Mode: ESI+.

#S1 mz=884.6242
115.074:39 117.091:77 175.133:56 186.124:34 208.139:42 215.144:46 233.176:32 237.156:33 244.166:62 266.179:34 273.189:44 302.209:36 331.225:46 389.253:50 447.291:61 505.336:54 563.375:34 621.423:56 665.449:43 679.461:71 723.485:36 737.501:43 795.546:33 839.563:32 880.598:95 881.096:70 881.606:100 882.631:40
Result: Precursor loses C2H7N to 839.563. Fragments with one fitting formula: 117.091 C6H13O2+. RT = 8.7 min

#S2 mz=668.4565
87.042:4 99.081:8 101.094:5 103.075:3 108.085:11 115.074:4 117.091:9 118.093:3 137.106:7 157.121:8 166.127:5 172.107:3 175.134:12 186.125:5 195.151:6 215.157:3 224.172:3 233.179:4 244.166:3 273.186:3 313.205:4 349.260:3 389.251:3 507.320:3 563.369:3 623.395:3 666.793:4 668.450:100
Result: Fragments with one fitting formula: 172.107 C7H14N3O2+, 117.091 C6H13O2+, 99.081 C6H11O+. RT = 8.7 min

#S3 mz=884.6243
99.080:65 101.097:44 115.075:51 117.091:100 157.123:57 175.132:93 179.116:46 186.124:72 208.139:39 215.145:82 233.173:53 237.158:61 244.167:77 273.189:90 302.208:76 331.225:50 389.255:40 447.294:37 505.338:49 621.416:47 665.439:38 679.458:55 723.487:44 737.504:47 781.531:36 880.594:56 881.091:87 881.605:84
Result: Fragments with one fitting formula: 157.123 C9H17O2+, 115.075 C6H11O2+, 101.097 C6H13O+, 99.080 C6H11O+. RT = 8.7 min

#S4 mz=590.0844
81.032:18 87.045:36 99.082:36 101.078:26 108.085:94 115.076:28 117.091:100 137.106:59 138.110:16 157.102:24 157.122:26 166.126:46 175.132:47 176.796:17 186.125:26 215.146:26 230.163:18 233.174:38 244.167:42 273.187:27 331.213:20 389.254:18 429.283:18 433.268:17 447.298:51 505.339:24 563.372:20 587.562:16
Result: Fragments with one fitting formula: 157.122 C9H17O2+. RT = 8.7 min

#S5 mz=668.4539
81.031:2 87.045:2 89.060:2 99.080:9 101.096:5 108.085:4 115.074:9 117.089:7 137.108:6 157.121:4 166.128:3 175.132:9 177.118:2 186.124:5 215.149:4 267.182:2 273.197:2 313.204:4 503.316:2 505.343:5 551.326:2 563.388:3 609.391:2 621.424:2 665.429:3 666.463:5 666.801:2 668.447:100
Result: Fragments with one fitting formula: 101.096 C6H13O+, 89.060 C4H9O2+. Possible markers: 89.060 (polyethylene glycol unit). RT = 8.7 min

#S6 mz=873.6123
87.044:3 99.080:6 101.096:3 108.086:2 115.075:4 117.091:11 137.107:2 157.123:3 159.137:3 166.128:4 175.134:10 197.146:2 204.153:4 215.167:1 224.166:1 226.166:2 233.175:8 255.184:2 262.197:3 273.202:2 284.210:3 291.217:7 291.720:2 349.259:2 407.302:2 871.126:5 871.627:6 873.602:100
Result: Fragments with one fitting formula: 137.107 C8H13N2+, 117.091 C6H13O2+, 101.096 C6H13O+, 87.044 C4H7O2+. RT = 8.8 min

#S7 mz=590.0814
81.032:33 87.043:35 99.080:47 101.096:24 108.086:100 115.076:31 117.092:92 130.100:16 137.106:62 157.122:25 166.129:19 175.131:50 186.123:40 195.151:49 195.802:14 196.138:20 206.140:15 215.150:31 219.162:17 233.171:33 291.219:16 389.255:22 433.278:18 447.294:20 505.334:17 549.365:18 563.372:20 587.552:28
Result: Fragments with one fitting formula: 157.122 C9H17O2+, 101.096 C6H13O+, 87.043 C4H7O2+. RT = 8.8 min

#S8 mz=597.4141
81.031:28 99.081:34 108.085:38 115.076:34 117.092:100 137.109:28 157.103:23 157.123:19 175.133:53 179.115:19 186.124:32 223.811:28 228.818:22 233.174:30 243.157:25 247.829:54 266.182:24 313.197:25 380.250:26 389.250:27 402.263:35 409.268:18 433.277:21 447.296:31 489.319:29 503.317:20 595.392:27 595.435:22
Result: Fragments with one fitting formula: 157.123 C9H17O2+, 115.076 C6H11O2+. RT = 8.8 min
